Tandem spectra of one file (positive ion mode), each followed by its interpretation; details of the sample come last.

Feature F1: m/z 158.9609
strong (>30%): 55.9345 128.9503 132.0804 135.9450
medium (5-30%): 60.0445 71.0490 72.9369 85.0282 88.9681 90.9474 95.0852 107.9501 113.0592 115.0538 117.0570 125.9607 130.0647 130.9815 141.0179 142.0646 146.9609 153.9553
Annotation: Reads as inorganic or metal-containing ion. Retention 0.9 min.

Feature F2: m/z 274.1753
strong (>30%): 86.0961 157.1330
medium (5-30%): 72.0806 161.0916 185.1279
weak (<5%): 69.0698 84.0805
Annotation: C12H24N3O4+; most likely C12H23N3O4 as [M+H]+. No structure assigned. Class: Polypeptides. Retention 0.6 min.
Peaks:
- 185.1279: C9H17N2O2+ (loss of C3H7NO2)
- 161.0916: C6H13N2O3+
- 157.1330: C8H17N2O+
- 86.0961: C5H12N+
- 84.0805: C5H10N+
- 72.0806: C4H10N+
- 69.0698: C5H9+
Chance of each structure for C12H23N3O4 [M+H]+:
- Ile-Ala-Ala, CCC(C)C(N)C(=O)NC(C)C(=O)NC(C)C(=O)O, p=13%
- Leu-Ala-Ala, CC(C)CC(N)C(=O)NC(C)C(=O)NC(C)C(=O)O, p=7%
- Ala-Ile-Ala, CCC(C)C(NC(=O)C(C)N)C(=O)NC(C)C(=O)O, p=5%
- Ala-Leu-Ala, CC(C)CC(NC(=O)C(C)N)C(=O)NC(C)C(=O)O, p=3%
- other, p=72%

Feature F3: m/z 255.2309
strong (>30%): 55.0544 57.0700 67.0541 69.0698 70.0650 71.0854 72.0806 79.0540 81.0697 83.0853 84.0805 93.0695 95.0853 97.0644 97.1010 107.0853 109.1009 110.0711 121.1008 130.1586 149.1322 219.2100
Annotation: Precursor loses 2 H2O to 219.2100. Small ions: 110.0711 C5H8N3+, 109.1009 C8H13+, 97.1010 C7H13+, 97.0644 C6H9O+, 95.0853 C7H11+, 83.0853 C6H11+, 81.0697 C6H9+, 71.0854 C5H11+, 69.0698 C5H9+, 67.0541 C5H7+, 57.0700 C4H9+, 55.0544 C4H7+. Retention 1.1 min.

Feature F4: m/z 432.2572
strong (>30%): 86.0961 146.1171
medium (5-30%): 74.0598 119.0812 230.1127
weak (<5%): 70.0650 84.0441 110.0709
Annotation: Small ions: 146.1171 C7H16NO2+, 119.0812 C4H11N2O2+, 86.0961 C5H12N+, 74.0598 C3H8NO+. Retention 1.1 min.

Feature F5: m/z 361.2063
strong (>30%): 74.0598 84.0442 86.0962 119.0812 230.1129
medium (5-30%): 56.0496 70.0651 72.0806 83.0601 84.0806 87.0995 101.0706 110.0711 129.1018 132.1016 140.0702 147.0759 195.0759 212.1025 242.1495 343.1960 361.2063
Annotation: Tentatively Thr-Gln-Ile, CCC(C)C(NC(=O)C(CCC(N)=O)NC(=O)C(N)C(C)O)C(=O)O or a related isomer (C15H28N4O6, [M+H]+). Retention 1.0 min.
Peaks:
- 361.2063: C15H29N4O6+ precursor
- 343.1960: C15H27N4O5+ (loss of H2O)
- 242.1495: C11H20N3O3+
- 230.1129: C9H16N3O4+
- 212.1025: C9H14N3O3+
- 195.0759: C9H11N2O3+
- 147.0759: C5H11N2O3+
- 140.0702: C7H10NO2+
- 132.1016: C6H14NO2+
- 129.1018: C6H13N2O+
- 119.0812: C4H11N2O2+
- 110.0711: C5H8N3+
- 101.0706: C4H9N2O+
- 86.0962: C5H12N+
- 84.0806: C5H10N+
- 84.0442: C4H6NO+
- 83.0601: C4H7N2+
- 74.0598: C3H8NO+
- 72.0806: C4H10N+
- 70.0651: C4H8N+
- 56.0496: C3H6N+
Chance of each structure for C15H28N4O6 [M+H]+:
- Thr-Gln-Leu, CC(C)CC(NC(=O)C(CCC(N)=O)NC(=O)C(N)C(C)O)C(=O)O, p=17%
- Thr-Gln-Ile, CCC(C)C(NC(=O)C(CCC(N)=O)NC(=O)C(N)C(C)O)C(=O)O, p=9%
- other, p=74%

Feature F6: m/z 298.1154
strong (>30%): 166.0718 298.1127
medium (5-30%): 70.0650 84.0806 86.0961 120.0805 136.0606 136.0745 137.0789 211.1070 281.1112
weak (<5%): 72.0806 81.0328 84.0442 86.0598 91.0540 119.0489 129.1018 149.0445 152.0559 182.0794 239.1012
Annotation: Small ions: 166.0718 C6H8N5O+, 129.1018 C6H13N2O+, 120.0805 C8H10N+, 91.0540 C7H7+, 86.0961 C5H12N+, 86.0598 C4H8NO+, 84.0806 C5H10N+, 84.0442 C4H6NO+, 81.0328 C5H5O+, 72.0806 C4H10N+, 70.0650 C4H8N+. Retention 0.5 min.

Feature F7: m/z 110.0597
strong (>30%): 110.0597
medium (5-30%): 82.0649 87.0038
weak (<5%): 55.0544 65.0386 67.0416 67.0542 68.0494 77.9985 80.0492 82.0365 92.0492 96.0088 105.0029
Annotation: Ion formula probably C6H8NO+. Retention 1.1 min.
Peaks:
- 110.0597: C6H8NO+ precursor
- 92.0492: C6H6N+ (loss of H2O)
- 82.0649: C5H8N+ (loss of CO)
- 80.0492: C5H6N+ (loss of CH2O)
- 68.0494: C4H6N+ (loss of C2H2O)
- 67.0542: C5H7+ (loss of HNCO)
- 65.0386: C5H5+ (loss of CH3NO)
- 55.0544: C4H7+ (loss of C2HNO)

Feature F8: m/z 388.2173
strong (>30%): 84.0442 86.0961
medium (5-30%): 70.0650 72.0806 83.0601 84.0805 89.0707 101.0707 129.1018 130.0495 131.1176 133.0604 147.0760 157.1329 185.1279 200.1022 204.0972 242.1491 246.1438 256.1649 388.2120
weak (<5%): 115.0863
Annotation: Tentatively Leu-Gln-Gln, CC(C)CC(N)C(=O)NC(CCC(N)=O)C(=O)NC(CCC(N)=O)C(=O)O or a related isomer (C16H29N5O6, [M+H]+). Class: Polypeptides. Retention 0.5 min.
Peaks:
- 256.1649: C12H22N3O3+
- 246.1438: C10H20N3O4+
- 242.1491: C11H20N3O3+
- 204.0972: C7H14N3O4+
- 200.1022: C8H14N3O3+
- 185.1279: C9H17N2O2+
- 157.1329: C8H17N2O+
- 147.0760: C5H11N2O3+
- 133.0604: C4H9N2O3+
- 131.1176: C6H15N2O+
- 130.0495: C5H8NO3+
- 129.1018: C6H13N2O+
- 115.0863: C5H11N2O+
- 101.0707: C4H9N2O+
- 89.0707: C3H9N2O+
- 86.0961: C5H12N+
- 84.0805: C5H10N+
- 84.0442: C4H6NO+
- 83.0601: C4H7N2+
- 72.0806: C4H10N+
- 70.0650: C4H8N+
Chance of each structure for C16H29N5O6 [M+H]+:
- Leu-Gln-Gln, CC(C)CC(N)C(=O)NC(CCC(N)=O)C(=O)NC(CCC(N)=O)C(=O)O, p=17%
- other, p=83%

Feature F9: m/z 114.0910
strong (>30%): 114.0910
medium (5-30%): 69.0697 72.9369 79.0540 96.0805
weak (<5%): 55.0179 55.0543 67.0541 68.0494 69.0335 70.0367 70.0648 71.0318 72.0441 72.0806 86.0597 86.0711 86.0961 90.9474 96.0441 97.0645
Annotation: [M+H]+ of C6H11NO; best candidate, uncertain: Caprolactam, OC1=NCCCCC1. Retention 0.9 min.
Peaks:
- 114.0910: C6H12NO+ precursor
- 97.0645: C6H9O+ (loss of NH3)
- 96.0805: C6H10N+ (loss of H2O)
- 86.0961: C5H12N+ (loss of CO)
- 86.0597: C4H8NO+ (loss of C2H4)
- 79.0540: C6H7+ (loss of H2O + NH3)
- 72.0806: C4H10N+ (loss of C2H2O)
- 72.0441: C3H6NO+ (loss of C3H6)
- 70.0648: C4H8N+ (loss of C2H4O)
- 69.0697: C5H9+ (loss of CH3NO)
- 69.0335: C4H5O+ (loss of C2H7N)
- 68.0494: C4H6N+ (loss of C2H6O)
- 67.0541: C5H7+ (loss of CH5NO)
- 55.0543: C4H7+ (loss of C2H5NO)
- 55.0179: C3H3O+ (loss of C3H9N)
Chance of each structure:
- Caprolactam, OC1=NCCCCC1 as [M+H]+, p=53%
- Aminocaproic acid, NCCCCCC(=O)O as [M+H-H2O]+, p=4%
- other, p=43%

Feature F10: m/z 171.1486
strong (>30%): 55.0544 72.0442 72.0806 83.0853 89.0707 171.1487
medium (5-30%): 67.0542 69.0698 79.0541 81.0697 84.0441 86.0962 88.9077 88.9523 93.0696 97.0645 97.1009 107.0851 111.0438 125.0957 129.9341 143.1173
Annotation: C9H19N2O+; most likely C9H18N2O as [M+H]+. No structure assigned. Retention 0.6 min.
Peaks:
- 171.1487: C9H19N2O+ precursor
- 143.1173: C7H15N2O+ (loss of C2H4)
- 125.0957: C8H13O+ (loss of CH6N2)
- 107.0851: C8H11+ (loss of CH8N2O)
- 97.1009: C7H13+ (loss of C2H6N2O)
- 97.0645: C6H9O+ (loss of C3H10N2)
- 93.0696: C7H9+ (loss of C2H10N2O)
- 89.0707: C3H9N2O+ (loss of C6H10)
- 86.0962: C5H12N+ (loss of C4H7NO)
- 84.0441: C4H6NO+ (loss of C5H13N)
- 83.0853: C6H11+ (loss of C3H8N2O)
- 81.0697: C6H9+ (loss of C3H10N2O)
- 79.0541: C6H7+ (loss of C3H12N2O)
- 72.0806: C4H10N+ (loss of C5H9NO)
- 72.0442: C3H6NO+ (loss of C6H13N)
- 69.0698: C5H9+
- 67.0542: C5H7+
- 55.0544: C4H7+
Chance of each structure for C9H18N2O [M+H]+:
- 3-Cyclohexyl-1,1-dimethylurea, CN(C)C(=O)NC1CCCCC1, p=15%
- [(E)-hex-2-enyl] N,N-dimethylcarbamimidate, CCCC=CCOC(=N)N(C)C, p=4%
- other, p=81%

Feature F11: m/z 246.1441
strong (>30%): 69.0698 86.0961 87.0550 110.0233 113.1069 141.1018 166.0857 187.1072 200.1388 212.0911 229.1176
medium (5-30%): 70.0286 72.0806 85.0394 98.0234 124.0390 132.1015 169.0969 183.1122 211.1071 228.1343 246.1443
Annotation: C10H20N3O4+; most likely C10H19N3O4 as [M+H]+. No structure assigned. Class: Carboxylic acids and derivatives. Retention 0.6 min.
Peaks:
- 246.1443: C10H20N3O4+ precursor
- 229.1176: C10H17N2O4+ (loss of NH3)
- 228.1343: C10H18N3O3+ (loss of H2O)
- 211.1071: C10H15N2O3+ (loss of H2O + NH3)
- 200.1388: C9H18N3O2+ (loss of CH2O2)
- 187.1072: C8H15N2O3+ (loss of C2H5NO)
- 183.1122: C9H15N2O2+ (loss of CH5NO2)
- 169.0969: C8H13N2O2+ (loss of C2H7NO2)
- 166.0857: C9H12NO2+ (loss of CH8N2O2)
- 141.1018: C7H13N2O+
- 132.1015: C6H14NO2+
- 124.0390: C6H6NO2+
- 113.1069: C6H13N2+
- 110.0233: C5H4NO2+
- 98.0234: C4H4NO2+
- 87.0550: C3H7N2O+
- 86.0961: C5H12N+
- 85.0394: C3H5N2O+
- 72.0806: C4H10N+
- 70.0286: C3H4NO+
- 69.0698: C5H9+
Chance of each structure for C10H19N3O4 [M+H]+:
- Asparaginyl-Isoleucine, CCC(C)C(NC(=O)C(N)CC(N)=O)C(=O)O, p=18%
- Asn-Leu, CC(C)CC(NC(=O)C(N)CC(N)=O)C(=O)O, p=4%
- other, p=78%

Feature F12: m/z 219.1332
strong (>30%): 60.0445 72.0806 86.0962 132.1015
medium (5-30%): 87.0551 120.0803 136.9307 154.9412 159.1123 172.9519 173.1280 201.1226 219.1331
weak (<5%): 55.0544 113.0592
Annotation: C9H19N2O4+; most likely C9H18N2O4 as [M+H]+. No structure assigned. Class: Carboxylic acids and derivatives. Retention 0.7 min.
Peaks:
- 219.1331: C9H19N2O4+ precursor
- 201.1226: C9H17N2O3+ (loss of H2O)
- 173.1280: C8H17N2O2+ (loss of CH2O2)
- 159.1123: C7H15N2O2+ (loss of C2H4O2)
- 132.1015: C6H14NO2+ (loss of C3H5NO2)
- 120.0803: C8H10N+ (loss of CH9NO4)
- 113.0592: C6H9O2+
- 87.0551: C3H7N2O+
- 86.0962: C5H12N+
- 72.0806: C4H10N+
- 60.0445: C2H6NO+
- 55.0544: C4H7+
Chance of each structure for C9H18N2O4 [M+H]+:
- Serylleucine, CC(C)CC(NC(=O)C(N)CO)C(=O)O, p=30%
- Ser-Ile, CCC(C)C(NC(=O)C(N)CO)C(=O)O, p=13%
- other, p=57%

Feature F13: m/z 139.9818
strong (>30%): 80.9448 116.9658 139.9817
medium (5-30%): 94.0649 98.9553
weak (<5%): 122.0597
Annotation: Reads as inorganic or metal-containing ion. Retention 0.9 min.

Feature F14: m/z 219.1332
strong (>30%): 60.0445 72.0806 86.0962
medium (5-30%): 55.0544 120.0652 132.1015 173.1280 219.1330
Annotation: C9H19N2O4+; most likely C9H18N2O4 as [M+H]+. No structure assigned. Class: Carboxylic acids and derivatives. Retention 0.5 min.
Peaks:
- 219.1330: C9H19N2O4+ precursor
- 173.1280: C8H17N2O2+ (loss of CH2O2)
- 132.1015: C6H14NO2+ (loss of C3H5NO2)
- 120.0652: C4H10NO3+ (loss of C5H9NO)
- 86.0962: C5H12N+
- 72.0806: C4H10N+
- 60.0445: C2H6NO+
- 55.0544: C4H7+
Chance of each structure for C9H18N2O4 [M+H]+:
- Serylleucine, CC(C)CC(NC(=O)C(N)CO)C(=O)O, p=30%
- Ser-Ile, CCC(C)C(NC(=O)C(N)CO)C(=O)O, p=13%
- other, p=57%

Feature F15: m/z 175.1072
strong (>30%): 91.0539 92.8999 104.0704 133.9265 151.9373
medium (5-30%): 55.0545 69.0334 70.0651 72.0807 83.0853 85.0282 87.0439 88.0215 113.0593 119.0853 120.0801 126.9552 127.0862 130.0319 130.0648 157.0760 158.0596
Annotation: Ion formula probably C7H15N2O3+. Some main peaks are unassigned, so the spectrum may be mixed. Retention 0.9 min.

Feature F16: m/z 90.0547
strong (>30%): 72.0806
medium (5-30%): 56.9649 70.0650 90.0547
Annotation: Composition C3H8NO2+; not identified further. Some main peaks are unassigned, so the spectrum may be mixed. Retention 0.4 min.

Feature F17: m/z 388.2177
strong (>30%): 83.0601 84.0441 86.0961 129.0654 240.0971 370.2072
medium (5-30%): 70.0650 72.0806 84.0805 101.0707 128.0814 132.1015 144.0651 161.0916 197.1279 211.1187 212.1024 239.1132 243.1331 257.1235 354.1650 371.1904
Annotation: Tentatively Gln-Gln-Ile, CCC(C)C(NC(=O)C(CCC(N)=O)NC(=O)C(N)CCC(N)=O)C(=O)O or a related isomer (C16H29N5O6, [M+H]+). Retention 0.7 min.
Peaks:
- 371.1904: C16H27N4O6+ (loss of NH3)
- 370.2072: C16H28N5O5+ (loss of H2O)
- 257.1235: C10H17N4O4+
- 243.1331: C11H19N2O4+
- 240.0971: C10H14N3O4+
- 239.1132: C10H15N4O3+
- 212.1024: C9H14N3O3+
- 211.1187: C9H15N4O2+
- 197.1279: C10H17N2O2+
- 161.0916: C6H13N2O3+
- 144.0651: C6H10NO3+
- 132.1015: C6H14NO2+
- 129.0654: C5H9N2O2+
- 128.0814: C5H10N3O+
- 101.0707: C4H9N2O+
- 86.0961: C5H12N+
- 84.0805: C5H10N+
- 84.0441: C4H6NO+
- 83.0601: C4H7N2+
- 72.0806: C4H10N+
- 70.0650: C4H8N+
Chance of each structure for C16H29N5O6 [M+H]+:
- Gln-Gln-Leu, CC(C)CC(NC(=O)C(CCC(N)=O)NC(=O)C(N)CCC(N)=O)C(=O)O, p=28%
- Gln-Gln-Ile, CCC(C)C(NC(=O)C(CCC(N)=O)NC(=O)C(N)CCC(N)=O)C(=O)O, p=15%
- other, p=57%

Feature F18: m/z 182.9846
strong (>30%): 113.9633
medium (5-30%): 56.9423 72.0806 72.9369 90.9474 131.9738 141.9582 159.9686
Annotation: Reads as inorganic or metal-containing ion. Retention 1.1 min.

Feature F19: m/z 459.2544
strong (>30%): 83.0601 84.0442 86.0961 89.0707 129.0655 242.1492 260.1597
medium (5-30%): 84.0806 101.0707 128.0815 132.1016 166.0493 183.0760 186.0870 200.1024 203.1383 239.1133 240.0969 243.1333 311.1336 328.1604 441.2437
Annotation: C19H35N6O7+; most likely C19H34N6O7 as [M+H]+. No structure assigned. Retention 1.0 min.
Peaks:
- 441.2437: C19H33N6O6+ (loss of H2O)
- 328.1604: C13H22N5O5+
- 311.1336: C13H19N4O5+
- 260.1597: C11H22N3O4+
- 243.1333: C11H19N2O4+
- 242.1492: C11H20N3O3+
- 240.0969: C10H14N3O4+
- 239.1133: C10H15N4O3+
- 203.1383: C9H19N2O3+
- 200.1024: C8H14N3O3+
- 186.0870: C7H12N3O3+
- 183.0760: C8H11N2O3+
- 166.0493: C8H8NO3+
- 132.1016: C6H14NO2+
- 129.0655: C5H9N2O2+
- 128.0815: C5H10N3O+
- 101.0707: C4H9N2O+
- 89.0707: C3H9N2O+
- 86.0961: C5H12N+
- 84.0806: C5H10N+
- 84.0442: C4H6NO+
- 83.0601: C4H7N2+

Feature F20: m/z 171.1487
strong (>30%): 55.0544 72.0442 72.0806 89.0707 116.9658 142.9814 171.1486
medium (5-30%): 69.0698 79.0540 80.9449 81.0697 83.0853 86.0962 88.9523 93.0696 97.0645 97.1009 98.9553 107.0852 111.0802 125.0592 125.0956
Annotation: C9H19N2O+; most likely C9H18N2O as [M+H]+. No structure assigned. Retention 1.0 min.
Peaks:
- 171.1486: C9H19N2O+ precursor
- 125.0956: C8H13O+ (loss of CH6N2)
- 111.0802: C7H11O+ (loss of C2H8N2)
- 107.0852: C8H11+ (loss of CH8N2O)
- 97.1009: C7H13+ (loss of C2H6N2O)
- 97.0645: C6H9O+ (loss of C3H10N2)
- 93.0696: C7H9+ (loss of C2H10N2O)
- 89.0707: C3H9N2O+ (loss of C6H10)
- 86.0962: C5H12N+ (loss of C4H7NO)
- 83.0853: C6H11+ (loss of C3H8N2O)
- 81.0697: C6H9+ (loss of C3H10N2O)
- 79.0540: C6H7+ (loss of C3H12N2O)
- 72.0806: C4H10N+ (loss of C5H9NO)
- 72.0442: C3H6NO+ (loss of C6H13N)
- 69.0698: C5H9+
- 55.0544: C4H7+
Chance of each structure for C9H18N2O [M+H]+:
- 3-Cyclohexyl-1,1-dimethylurea, CN(C)C(=O)NC1CCCCC1, p=10%
- [(E)-hex-2-enyl] N,N-dimethylcarbamimidate, CCCC=CCOC(=N)N(C)C, p=5%
- other, p=85%

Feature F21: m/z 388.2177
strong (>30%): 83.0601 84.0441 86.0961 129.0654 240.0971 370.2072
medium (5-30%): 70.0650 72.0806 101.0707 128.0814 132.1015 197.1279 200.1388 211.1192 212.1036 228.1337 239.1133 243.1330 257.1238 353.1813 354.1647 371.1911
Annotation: Tentatively Gln-Gln-Ile, CCC(C)C(NC(=O)C(CCC(N)=O)NC(=O)C(N)CCC(N)=O)C(=O)O or a related isomer (C16H29N5O6, [M+H]+). Retention 1.0 min.
Peaks:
- 371.1911: C16H27N4O6+ (loss of NH3)
- 370.2072: C16H28N5O5+ (loss of H2O)
- 353.1813: C16H25N4O5+ (loss of H2O + NH3)
- 257.1238: C10H17N4O4+
- 243.1330: C11H19N2O4+
- 240.0971: C10H14N3O4+
- 239.1133: C10H15N4O3+
- 228.1337: C10H18N3O3+
- 211.1192: C9H15N4O2+
- 200.1388: C9H18N3O2+
- 197.1279: C10H17N2O2+
- 132.1015: C6H14NO2+
- 129.0654: C5H9N2O2+
- 128.0814: C5H10N3O+
- 101.0707: C4H9N2O+
- 86.0961: C5H12N+
- 84.0441: C4H6NO+
- 83.0601: C4H7N2+
- 72.0806: C4H10N+
- 70.0650: C4H8N+
Chance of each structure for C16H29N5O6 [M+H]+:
- Gln-Gln-Leu, CC(C)CC(NC(=O)C(CCC(N)=O)NC(=O)C(N)CCC(N)=O)C(=O)O, p=28%
- Gln-Gln-Ile, CCC(C)C(NC(=O)C(CCC(N)=O)NC(=O)C(N)CCC(N)=O)C(=O)O, p=15%
- other, p=57%

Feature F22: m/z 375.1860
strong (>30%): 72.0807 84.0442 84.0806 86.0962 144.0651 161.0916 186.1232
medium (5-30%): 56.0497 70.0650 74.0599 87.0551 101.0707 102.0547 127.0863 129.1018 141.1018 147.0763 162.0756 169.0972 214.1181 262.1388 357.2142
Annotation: C15H27N4O7+; most likely C15H26N4O7 as [M+H]+. No structure assigned. Retention 1.1 min.
Peaks:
- 262.1388: C10H20N3O5+
- 214.1181: C9H16N3O3+
- 186.1232: C8H16N3O2+
- 169.0972: C8H13N2O2+
- 162.0756: C6H12NO4+
- 161.0916: C6H13N2O3+
- 147.0763: C5H11N2O3+
- 144.0651: C6H10NO3+
- 141.1018: C7H13N2O+
- 129.1018: C6H13N2O+
- 127.0863: C6H11N2O+
- 102.0547: C4H8NO2+
- 101.0707: C4H9N2O+
- 87.0551: C3H7N2O+
- 86.0962: C5H12N+
- 84.0806: C5H10N+
- 84.0442: C4H6NO+
- 74.0599: C3H8NO+
- 72.0807: C4H10N+
- 70.0650: C4H8N+
- 56.0497: C3H6N+
Chance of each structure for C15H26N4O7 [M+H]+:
- Asn-Ile-Glu, CCC(C)C(NC(=O)C(N)CC(N)=O)C(=O)NC(CCC(=O)O)C(=O)O, p=10%
- Leu-Asp-Gln, CC(C)CC(N)C(=O)NC(CC(=O)O)C(=O)NC(CCC(N)=O)C(=O)O, p=5%
- Asp-Ile-Gln, CCC(C)C(NC(=O)C(N)CC(=O)O)C(=O)NC(CCC(N)=O)C(=O)O, p=5%
- COC(=O)C(CCC(N)=O)NC(=O)C(NC(=O)C(N)CC(=O)O)C(C)C (in silico), p=3%
- other, p=77%

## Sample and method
Organism: Mus musculus
Acquired on: Q Exactive
Study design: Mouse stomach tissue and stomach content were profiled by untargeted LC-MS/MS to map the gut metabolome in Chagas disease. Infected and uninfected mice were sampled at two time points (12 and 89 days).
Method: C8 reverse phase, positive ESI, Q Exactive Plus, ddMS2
Material: stomach tissue
Project: Mice GIMap Stomach Positive
